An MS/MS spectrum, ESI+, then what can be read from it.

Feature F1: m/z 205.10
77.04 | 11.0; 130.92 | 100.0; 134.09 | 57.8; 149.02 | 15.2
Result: Likely inorganic or metal-containing ion. This scan alone may not settle the call. The spectrum may be mixed. Eluted at 432 s.

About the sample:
Instrument: ABI Sciex 5600 TripleTOF
Run type: standard
This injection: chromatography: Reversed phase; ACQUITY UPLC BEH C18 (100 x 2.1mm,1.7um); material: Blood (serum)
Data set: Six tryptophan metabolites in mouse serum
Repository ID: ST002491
